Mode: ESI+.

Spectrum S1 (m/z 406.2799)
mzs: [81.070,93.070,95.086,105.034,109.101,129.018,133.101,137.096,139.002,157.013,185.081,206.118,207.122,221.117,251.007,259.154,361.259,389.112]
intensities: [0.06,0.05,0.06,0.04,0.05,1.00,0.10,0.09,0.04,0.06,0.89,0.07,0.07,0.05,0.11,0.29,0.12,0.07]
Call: Tentatively CCCCCCOC(=O)C(O)(CC(=O)OCCCC)CC(=O)OCCCC or a related isomer (C20H36O7, [M+NH4]+). Estimated probability 0.53. Retention 10.6 min.
Assigned peaks: 81.070: C6H9+; 93.070: C7H9+; 95.086: C7H11+; 105.034: C7H5O+; 109.101: C8H13+; 129.018: C5H5O4+; 133.101: C10H13+; 137.096: C9H13O+; 157.013: C6H5O5+; 185.081: C9H13O4+; 206.118: C12H16NO2+; 221.117: C13H17O3+ loss of C7H23NO4; 259.154: C13H23O5+ loss of C7H17NO2; 361.259: C19H37O6+ loss of CH3NO
Chance of each structure for C20H36O7 [M+NH4]+: CCCCCCOC(=O)C(O)(CC(=O)OCCCC)CC(=O)OCCCC: 25%; CCCCCCOC(=O)CC(O)(CC(=O)OCCCC)C(=O)OCCCC (in silico): 10%; none of these: 65%

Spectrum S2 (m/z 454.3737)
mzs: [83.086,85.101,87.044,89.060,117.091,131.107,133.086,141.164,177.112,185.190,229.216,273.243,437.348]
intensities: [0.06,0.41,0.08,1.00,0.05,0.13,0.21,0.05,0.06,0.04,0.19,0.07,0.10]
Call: Tentatively CCCCCCCCCCCOCCOCCOCCOCCOCCOCCO or a related isomer (C23H48O7, [M+NH4]+). Likely class: Organooxygen compounds. Estimated probability 0.51. Retention 10.6 min.
Assigned peaks: 83.086: C6H11+; 85.101: C6H13+; 87.044: C4H7O2+; 89.060: C4H9O2+; 117.091: C6H13O2+; 131.107: C7H15O2+; 133.086: C6H13O3+; 141.164: C10H21+; 177.112: C8H17O4+; 185.190: C12H25O+; 229.216: C14H29O2+; 437.348: C23H49O7+ loss of NH3

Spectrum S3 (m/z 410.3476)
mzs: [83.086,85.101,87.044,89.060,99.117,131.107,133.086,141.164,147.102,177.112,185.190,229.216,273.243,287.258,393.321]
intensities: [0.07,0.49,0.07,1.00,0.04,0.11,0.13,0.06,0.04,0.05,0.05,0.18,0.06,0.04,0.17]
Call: Tentatively 2-[2-[2-[2-(2-undecoxyethoxy)ethoxy]ethoxy]ethoxy]ethanol, CCCCCCCCCCCOCCOCCOCCOCCOCCO or a related isomer (C21H44O6, [M+NH4]+). Likely class: Organooxygen compounds. Estimated probability 0.51. Retention 10.6 min.
Assigned peaks: 83.086: C6H11+; 85.101: C6H13+; 87.044: C4H7O2+; 99.117: C7H15+; 131.107: C7H15O2+; 141.164: C10H21+; 147.102: C7H15O3+; 185.190: C12H25O+; 393.321: C21H45O6+ loss of NH3

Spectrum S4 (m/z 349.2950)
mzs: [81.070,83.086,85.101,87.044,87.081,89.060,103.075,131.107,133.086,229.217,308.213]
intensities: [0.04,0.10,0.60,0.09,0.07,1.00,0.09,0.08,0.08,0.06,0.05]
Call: Likely formula C19H40O5 ([M+H]+, ion C19H41O5+). Estimated probability 0.97. Retention 10.7 min.
Assigned peaks: 81.070: C6H9+; 83.086: C6H11+; 85.101: C6H13+; 87.044: C4H7O2+; 87.081: C5H11O+; 103.075: C5H11O2+; 131.107: C7H15O2+; 229.217: C14H29O2+ loss of C5H12O3
Chance of each structure for C19H40O5 [M+H]+: CCCCCCCCCCOCCOCCOCCOCC(C)O (in silico): 8%; CCCCCCCCCCOCC(C)OCCOCCOCCO (in silico): 3%; CCCCCCCCCCOCCOCCOCCOCCCO (in silico): 3%; none of these: 86%

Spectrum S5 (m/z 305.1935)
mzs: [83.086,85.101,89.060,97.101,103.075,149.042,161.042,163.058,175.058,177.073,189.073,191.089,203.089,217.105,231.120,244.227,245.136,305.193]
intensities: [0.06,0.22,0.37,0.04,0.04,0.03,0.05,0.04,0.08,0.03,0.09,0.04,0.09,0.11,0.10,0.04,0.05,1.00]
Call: Low-mass fragments fit 103.075 C5H11O2+, 97.101 C7H13+, 89.060 C4H9O2+, 85.101 C6H13+, 83.086 C6H11+. Retention 10.7 min.

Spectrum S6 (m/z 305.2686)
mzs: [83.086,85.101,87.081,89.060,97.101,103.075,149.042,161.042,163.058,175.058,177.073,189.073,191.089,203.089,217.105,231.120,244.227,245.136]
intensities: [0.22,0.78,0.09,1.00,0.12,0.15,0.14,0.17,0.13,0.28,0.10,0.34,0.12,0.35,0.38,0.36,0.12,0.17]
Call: Likely formula C17H36O4 ([M+H]+, ion C17H37O4+). Retention 10.7 min.

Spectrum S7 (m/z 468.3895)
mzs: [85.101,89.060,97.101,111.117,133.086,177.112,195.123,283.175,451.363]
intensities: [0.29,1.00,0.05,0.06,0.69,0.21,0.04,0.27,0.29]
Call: Likely formula C24H50O7 ([M+NH4]+, ion C24H54NO7+). Likely class: Organooxygen compounds. Estimated probability 0.82. Retention 10.7 min.
Assigned peaks: 85.101: C6H13+; 97.101: C7H13+; 111.117: C8H15+; 195.123: C8H19O5+; 283.175: C12H27O7+ loss of C12H27N; 451.363: C24H51O7+ loss of NH3
Chance of each structure for C24H50O7 [M+NH4]+: Hexaethylene glycol monododecyl ether, CCCCCCCCCCCCOCCOCCOCCOCCOCCOCCO: 38%; CCCCCCCCCCC(C)OCCOCCOCCOCCOCCOCCO (in silico): 5%; none of these: 57%

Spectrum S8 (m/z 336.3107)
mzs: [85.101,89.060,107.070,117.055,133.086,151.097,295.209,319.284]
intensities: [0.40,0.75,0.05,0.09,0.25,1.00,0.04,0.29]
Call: [M+NH4]+ of C18H38O4; probably Triethylene Glycol Monododecyl Ether, CCCCCCCCCCCCOCCOCCOCCO or a near isomer. Estimated probability 0.72. Retention 10.7 min.
Assigned peaks: 85.101: C6H13+; 107.070: C4H11O3+; 117.055: C5H9O3+; 151.097: C6H15O4+ loss of C12H27N; 319.284: C18H39O4+ loss of NH3
Chance of each structure for C18H38O4 [M+NH4]+: Triethylene Glycol Monododecyl Ether, CCCCCCCCCCCCOCCOCCOCCO: 72%; 2-[2-[2-(10-methylundecoxy)ethoxy]ethoxy]ethanol, CC(C)CCCCCCCCCOCCOCCOCCO: 6%; 2-[2-[2-(3-methylundecoxy)ethoxy]ethoxy]ethanol, CCCCCCCCC(C)CCOCCOCCOCCO: 5%; 2-[2-[2-(9-methylundecoxy)ethoxy]ethoxy]ethanol, CCC(C)CCCCCCCCOCCOCCOCCO: 4%; 2-[2-[2-(5-methylundecoxy)ethoxy]ethoxy]ethanol, CCCCCCC(C)CCCCOCCOCCOCCO: 3%; none of these: 10%

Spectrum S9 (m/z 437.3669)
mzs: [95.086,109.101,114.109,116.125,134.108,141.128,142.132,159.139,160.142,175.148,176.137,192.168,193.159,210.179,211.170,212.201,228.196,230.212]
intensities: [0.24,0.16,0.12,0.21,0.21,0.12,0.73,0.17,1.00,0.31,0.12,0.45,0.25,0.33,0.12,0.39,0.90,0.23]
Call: Low-mass fragments fit 141.128 C9H17O+, 109.101 C8H13+, 95.086 C7H11+. Retention 10.8 min.

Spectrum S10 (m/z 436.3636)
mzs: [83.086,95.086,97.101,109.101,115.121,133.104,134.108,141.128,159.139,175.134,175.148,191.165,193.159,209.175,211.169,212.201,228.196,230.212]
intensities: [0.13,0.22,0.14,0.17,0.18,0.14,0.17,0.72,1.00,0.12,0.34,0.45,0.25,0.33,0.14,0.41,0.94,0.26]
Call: Best ion formula, uncertain: C23H50NO6+. This ion alone may not settle the call. Estimated probability 0.63. Retention 10.8 min.
Assigned peaks: 83.086: C6H11+; 95.086: C7H11+; 97.101: C7H13+; 109.101: C8H13+; 141.128: C9H17O+; 159.139: C9H19O2+; 175.134: C9H19O3+; 175.148: C13H19+; 191.165: C10H23O3+; 193.159: C13H21O+; 211.169: C13H23O2+; 212.201: C13H26NO+; 228.196: C13H26NO2+; 230.212: C13H28NO2+

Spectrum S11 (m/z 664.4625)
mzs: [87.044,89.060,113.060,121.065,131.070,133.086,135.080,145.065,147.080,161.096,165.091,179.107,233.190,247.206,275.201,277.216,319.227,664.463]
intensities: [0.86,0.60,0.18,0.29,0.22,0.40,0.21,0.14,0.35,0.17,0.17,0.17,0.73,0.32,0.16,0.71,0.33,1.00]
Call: Best ion formula, uncertain: C34H66NO11+. The call may need more than this one scan. Estimated probability 0.53. Retention 10.8 min.
Assigned peaks: 87.044: C4H7O2+; 89.060: C4H9O2+; 113.060: C6H9O2+; 121.065: C8H9O+; 131.070: C6H11O3+; 133.086: C6H13O3+; 135.080: C9H11O+; 145.065: C10H9O+; 147.080: C10H11O+; 161.096: C11H13O+; 165.091: C10H13O2+; 179.107: C11H15O2+; 233.190: C16H25O+; 247.206: C17H27O+; 275.201: C18H27O2+; 277.216: C18H29O2+; 319.227: C20H31O3+; 664.463: C34H66NO11+ precursor
Chance of each structure for C34H62O11 [M+NH4]+: Oxtoxynol-10, CC(C)(C)CC(C)(C)c1ccc(OCCOCCOCCOCCOCCOCCOCCOCCOCCOCCO)cc1: 13%; CCCCCCCCc1ccc(OCCOCCOCCOCCOCCOCCOCCOCCOCCOCCO)cc1: 4%; none of these: 83%

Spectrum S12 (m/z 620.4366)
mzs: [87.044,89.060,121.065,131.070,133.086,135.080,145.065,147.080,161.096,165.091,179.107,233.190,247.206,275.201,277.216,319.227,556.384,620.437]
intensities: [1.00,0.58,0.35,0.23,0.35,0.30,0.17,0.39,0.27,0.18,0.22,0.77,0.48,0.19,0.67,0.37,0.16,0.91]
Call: Tentatively CCCCCCCCc1ccc(OCCOCCOCCOCCOCCOCCOCCOCCOCCO)cc1 or a related isomer (C32H58O10, [M+NH4]+). Estimated probability 0.51. Retention 10.8 min.
Assigned peaks: 87.044: C4H7O2+; 89.060: C4H9O2+; 121.065: C8H9O+; 131.070: C6H11O3+; 133.086: C6H13O3+; 135.080: C9H11O+; 145.065: C10H9O+; 147.080: C10H11O+; 161.096: C11H13O+; 165.091: C10H13O2+; 179.107: C11H15O2+; 233.190: C16H25O+; 247.206: C17H27O+; 275.201: C18H27O2+; 277.216: C18H29O2+; 319.227: C20H31O3+; 556.384: C30H54NO8+ loss of C2H8O2; 620.437: C32H62NO10+ precursor
Chance of each structure for C32H58O10 [M+NH4]+: CCCCCCCCc1ccc(OCCOCCOCCOCCOCCOCCOCCOCCOCCO)cc1: 14%; CCCCCCCCc1ccccc1OCCOCCOCCOCCOCCOCCOCCOCCOCCO: 4%; Igepal CA, CC(C)(C)CC(C)(C)c1ccc(OCCOCCOCCOCCOCCOCCOCCOCCOCCO)cc1: 4%; none of these: 78%

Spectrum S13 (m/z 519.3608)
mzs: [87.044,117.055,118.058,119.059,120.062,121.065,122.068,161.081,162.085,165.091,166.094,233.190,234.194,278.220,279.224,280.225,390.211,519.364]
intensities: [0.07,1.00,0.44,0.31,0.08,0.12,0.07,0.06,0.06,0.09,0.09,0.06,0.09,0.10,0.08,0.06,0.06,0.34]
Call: Low-mass fragments fit 121.065 C8H9O+, 117.055 C5H9O3+, 87.044 C4H7O2+. Retention 10.8 min.

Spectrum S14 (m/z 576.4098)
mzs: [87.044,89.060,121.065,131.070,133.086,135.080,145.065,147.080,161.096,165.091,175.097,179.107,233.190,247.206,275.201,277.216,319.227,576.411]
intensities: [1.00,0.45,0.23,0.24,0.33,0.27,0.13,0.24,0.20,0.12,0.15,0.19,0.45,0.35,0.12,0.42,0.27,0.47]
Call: Tentatively CCCCCCCCc1ccc(OCCOCCOCCOCCOCCOCCOCCOCCO)cc1 or a related isomer (C30H54O9, [M+NH4]+). Likely class: Phenol ethers. Estimated probability 0.51. Retention 10.8 min.
Assigned peaks: 87.044: C4H7O2+; 89.060: C4H9O2+; 121.065: C8H9O+; 131.070: C6H11O3+; 133.086: C6H13O3+; 135.080: C9H11O+; 145.065: C10H9O+; 147.080: C10H11O+; 161.096: C11H13O+; 165.091: C10H13O2+; 175.097: C8H15O4+; 179.107: C11H15O2+; 233.190: C16H25O+; 247.206: C17H27O+; 275.201: C18H27O2+; 277.216: C18H29O2+; 576.411: C30H58NO9+ precursor
Chance of each structure for C30H54O9 [M+NH4]+: CCCCCCCCc1ccc(OCCOCCOCCOCCOCCOCCOCCOCCO)cc1: 27%; CCCCCCCCc1ccccc1OCCOCCOCCOCCOCCOCCOCCOCCO: 5%; Anapoe-X-114, CC(C)(C)CC(C)(C)c1ccc(OCCOCCOCCOCCOCCOCCOCCOCCO)cc1: 3%; none of these: 65%

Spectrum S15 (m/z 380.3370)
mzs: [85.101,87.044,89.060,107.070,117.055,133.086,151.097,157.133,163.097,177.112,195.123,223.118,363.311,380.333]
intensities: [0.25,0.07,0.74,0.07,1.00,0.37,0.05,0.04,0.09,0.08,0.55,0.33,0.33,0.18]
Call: Tentatively 3,6,9,12-Tetraoxatetracosan-1-ol, CCCCCCCCCCCCOCCOCCOCCOCCO or a related isomer (C20H42O5, [M+NH4]+). Estimated probability 0.69. Retention 10.9 min.
Assigned peaks: 85.101: C6H13+; 87.044: C4H7O2+; 107.070: C4H11O3+; 117.055: C5H9O3+; 151.097: C6H15O4+; 163.097: C7H15O4+; 195.123: C8H19O5+ loss of C12H27N; 363.311: C20H43O5+ loss of NH3; 380.333: C20H46NO5+ precursor
Chance of each structure for C20H42O5 [M+NH4]+: 3,6,9,12-Tetraoxatetracosan-1-ol, CCCCCCCCCCCCOCCOCCOCCOCCO: 69%; 2-[2-[2-[2-(3-methylundecoxy)ethoxy]ethoxy]ethoxy]ethanol, CCCCCCCCC(C)CCOCCOCCOCCOCCO: 3%; none of these: 28%

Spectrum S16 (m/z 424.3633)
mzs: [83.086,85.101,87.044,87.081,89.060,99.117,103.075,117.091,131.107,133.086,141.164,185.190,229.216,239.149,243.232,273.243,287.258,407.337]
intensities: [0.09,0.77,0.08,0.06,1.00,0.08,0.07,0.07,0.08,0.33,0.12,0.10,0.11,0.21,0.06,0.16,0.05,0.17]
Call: [M+NH4]+ of C22H46O6; probably Laureth-5, CCCCCCCCCCCCOCCOCCOCCOCCOCCO or a near isomer. Likely class: Organooxygen compounds. Estimated probability 0.71. Retention 10.9 min.
Assigned peaks: 83.086: C6H11+; 85.101: C6H13+; 87.044: C4H7O2+; 87.081: C5H11O+; 99.117: C7H15+; 103.075: C5H11O2+; 117.091: C6H13O2+; 131.107: C7H15O2+; 141.164: C10H21+; 185.190: C12H25O+; 229.216: C14H29O2+ loss of C8H21NO4; 239.149: C10H23O6+ loss of C12H27N; 407.337: C22H47O6+ loss of NH3

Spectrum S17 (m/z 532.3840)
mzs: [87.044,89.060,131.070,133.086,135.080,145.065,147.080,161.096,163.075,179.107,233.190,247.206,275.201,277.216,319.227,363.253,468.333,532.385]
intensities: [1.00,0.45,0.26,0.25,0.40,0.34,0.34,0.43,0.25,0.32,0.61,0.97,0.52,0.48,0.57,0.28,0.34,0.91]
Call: Best ion formula, uncertain: C28H54NO8+. Estimated probability 0.53. Retention 10.9 min.
Assigned peaks: 87.044: C4H7O2+; 131.070: C6H11O3+; 135.080: C9H11O+; 145.065: C10H9O+; 147.080: C10H11O+; 161.096: C11H13O+; 163.075: C10H11O2+; 179.107: C11H15O2+; 233.190: C16H25O+; 247.206: C17H27O+; 275.201: C18H27O2+; 277.216: C18H29O2+; 468.333: C26H46NO6+ loss of C2H8O2; 532.385: C28H54NO8+ precursor

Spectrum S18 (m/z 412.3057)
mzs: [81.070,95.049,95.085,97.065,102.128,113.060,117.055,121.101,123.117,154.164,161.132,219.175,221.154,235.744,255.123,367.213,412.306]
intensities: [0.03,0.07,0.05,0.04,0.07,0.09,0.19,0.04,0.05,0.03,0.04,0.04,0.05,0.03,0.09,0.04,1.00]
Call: Best ion formula, uncertain: C23H42NO5+. Estimated probability 0.70. Retention 10.9 min.
Assigned peaks: 81.070: C6H9+; 95.049: C6H7O+; 95.085: C7H11+; 97.065: C6H9O+; 102.128: C6H16N+; 113.060: C6H9O2+; 117.055: C5H9O3+; 121.101: C9H13+; 123.117: C9H15+; 161.132: C12H17+; 219.175: C15H23O+ loss of C8H19NO4; 221.154: C14H21O2+ loss of C9H21NO3; 255.123: C13H19O5+ loss of C10H23N; 412.306: C23H42NO5+ precursor

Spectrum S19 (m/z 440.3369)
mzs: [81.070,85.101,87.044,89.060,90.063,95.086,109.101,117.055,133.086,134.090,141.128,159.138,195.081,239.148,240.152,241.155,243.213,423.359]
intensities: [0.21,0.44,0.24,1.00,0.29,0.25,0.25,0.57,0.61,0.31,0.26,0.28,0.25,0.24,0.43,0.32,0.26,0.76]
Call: Best ion formula, uncertain: C25H46NO5+. Estimated probability 0.61. Retention 10.9 min.
Assigned peaks: 81.070: C6H9+; 85.101: C6H13+; 87.044: C4H7O2+; 95.086: C7H11+; 109.101: C8H13+; 117.055: C5H9O3+; 141.128: C9H17O+; 159.138: C9H19O2+; 195.081: C14H11O+

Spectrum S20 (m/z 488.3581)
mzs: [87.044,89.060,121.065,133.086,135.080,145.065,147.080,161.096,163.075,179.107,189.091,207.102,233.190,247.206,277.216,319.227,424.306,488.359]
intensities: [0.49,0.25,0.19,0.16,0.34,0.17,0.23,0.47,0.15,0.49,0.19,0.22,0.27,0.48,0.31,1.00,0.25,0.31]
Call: Best ion formula, uncertain: C26H50NO7+. Estimated probability 0.84. Retention 10.9 min.
Assigned peaks: 87.044: C4H7O2+; 121.065: C8H9O+; 135.080: C9H11O+; 145.065: C10H9O+; 147.080: C10H11O+; 161.096: C11H13O+; 163.075: C10H11O2+; 179.107: C11H15O2+; 189.091: C12H13O2+; 207.102: C12H15O3+; 233.190: C16H25O+; 247.206: C17H27O+; 424.306: C24H42NO5+ loss of C2H8O2; 488.359: C26H50NO7+ precursor

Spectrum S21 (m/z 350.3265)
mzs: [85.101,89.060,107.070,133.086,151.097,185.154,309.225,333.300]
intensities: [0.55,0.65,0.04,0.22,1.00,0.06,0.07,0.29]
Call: Tentatively 2-[2-(2-tridecoxyethoxy)ethoxy]ethanol, CCCCCCCCCCCCCOCCOCCOCCO or a related isomer (C19H40O4, [M+NH4]+). Likely class: Organooxygen compounds. Estimated probability 0.57. Retention 10.9 min.
Assigned peaks: 85.101: C6H13+; 107.070: C4H11O3+; 151.097: C6H15O4+ loss of C13H29N; 185.154: C11H21O2+ loss of C8H23NO2; 333.300: C19H41O4+ loss of NH3
Chance of each structure for C19H40O4 [M+NH4]+: 2-[2-(2-tridecoxyethoxy)ethoxy]ethanol, CCCCCCCCCCCCCOCCOCCOCCO: 57%; none of these: 43%

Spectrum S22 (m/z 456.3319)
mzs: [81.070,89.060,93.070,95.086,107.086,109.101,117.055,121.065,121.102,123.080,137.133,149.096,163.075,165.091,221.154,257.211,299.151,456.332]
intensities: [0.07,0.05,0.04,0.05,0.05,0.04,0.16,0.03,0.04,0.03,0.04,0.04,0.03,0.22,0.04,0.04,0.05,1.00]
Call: Likely formula C25H42O6 ([M+NH4]+, ion C25H46NO6+). Estimated probability 0.85. Retention 10.9 min.
Assigned peaks: 81.070: C6H9+; 93.070: C7H9+; 95.086: C7H11+; 107.086: C8H11+; 109.101: C8H13+; 117.055: C5H9O3+; 121.065: C8H9O+; 121.102: C9H13+; 123.080: C8H11O+; 137.133: C10H17+; 149.096: C10H13O+; 163.075: C10H11O2+; 165.091: C10H13O2+; 221.154: C14H21O2+; 257.211: C15H29O3+ loss of C10H17NO3; 456.332: C25H46NO6+ precursor

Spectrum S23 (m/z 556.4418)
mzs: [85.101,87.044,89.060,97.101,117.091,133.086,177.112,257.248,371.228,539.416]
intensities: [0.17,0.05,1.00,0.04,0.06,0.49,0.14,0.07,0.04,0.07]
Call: Tentatively Octaethylene glycol monododecyl ether, CCCCCCCCCCCCOCCOCCOCCOCCOCCOCCOCCOCCO or a related isomer (C28H58O9, [M+NH4]+). Likely class: Organooxygen compounds. Estimated probability 0.58. Retention 10.9 min.
Assigned peaks: 85.101: C6H13+; 87.044: C4H7O2+; 89.060: C4H9O2+; 97.101: C7H13+; 117.091: C6H13O2+; 133.086: C6H13O3+; 177.112: C8H17O4+; 257.248: C16H33O2+; 371.228: C16H35O9+ loss of C12H27N; 539.416: C28H59O9+ loss of NH3
Chance of each structure for C28H58O9 [M+NH4]+: Octaethylene glycol monododecyl ether, CCCCCCCCCCCCOCCOCCOCCOCCOCCOCCOCCOCCO: 58%; none of these: 42%

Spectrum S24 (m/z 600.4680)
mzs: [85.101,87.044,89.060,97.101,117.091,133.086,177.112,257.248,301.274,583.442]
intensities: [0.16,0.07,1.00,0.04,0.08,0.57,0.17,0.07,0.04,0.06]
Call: Tentatively CCCCCCCCCCOCC(C)OCC(C)OCCOCCOCCOCCOCCOCCOCCO or a related isomer (C30H62O10, [M+NH4]+). Likely class: Organooxygen compounds. Estimated probability 0.50. Retention 10.9 min.
Assigned peaks: 85.101: C6H13+; 87.044: C4H7O2+; 89.060: C4H9O2+; 97.101: C7H13+; 117.091: C6H13O2+; 133.086: C6H13O3+; 177.112: C8H17O4+; 257.248: C16H33O2+; 301.274: C18H37O3+; 583.442: C30H63O10+ loss of NH3
Chance of each structure for C30H62O10 [M+NH4]+: CCCCCCCCCCOCC(C)OCC(C)OCCOCCOCCOCCOCCOCCOCCO: 50%; Polidocanol, CCCCCCCCCCCCOCCOCCOCCOCCOCCOCCOCCOCCOCCO: 3%; none of these: 47%

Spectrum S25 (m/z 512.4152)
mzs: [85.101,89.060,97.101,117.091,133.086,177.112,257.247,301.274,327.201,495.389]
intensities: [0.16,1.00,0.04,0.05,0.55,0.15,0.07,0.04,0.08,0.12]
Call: [M+NH4]+ of C26H54O8; probably Dodecylheptaglycol, CCCCCCCCCCCCOCCOCCOCCOCCOCCOCCOCCO or a near isomer. Estimated probability 0.70. Retention 10.9 min.
Assigned peaks: 85.101: C6H13+; 89.060: C4H9O2+; 97.101: C7H13+; 117.091: C6H13O2+; 133.086: C6H13O3+; 177.112: C8H17O4+; 257.247: C16H33O2+; 327.201: C14H31O8+ loss of C12H27N; 495.389: C26H55O8+ loss of NH3
Chance of each structure for C26H54O8 [M+NH4]+: Dodecylheptaglycol, CCCCCCCCCCCCOCCOCCOCCOCCOCCOCCOCCO: 70%; none of these: 30%

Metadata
Source given for the study: environmental samples
Instrument: Q Exactive
Study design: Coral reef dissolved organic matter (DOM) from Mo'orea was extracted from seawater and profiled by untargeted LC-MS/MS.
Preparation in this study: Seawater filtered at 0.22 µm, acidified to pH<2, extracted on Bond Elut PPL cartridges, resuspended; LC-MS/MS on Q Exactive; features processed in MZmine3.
Material: seawater DOM (PPL extract)
Method: Q Exactive LC-MS/MS, PPL extract
Setting: coral reef, Mo'orea
Dataset: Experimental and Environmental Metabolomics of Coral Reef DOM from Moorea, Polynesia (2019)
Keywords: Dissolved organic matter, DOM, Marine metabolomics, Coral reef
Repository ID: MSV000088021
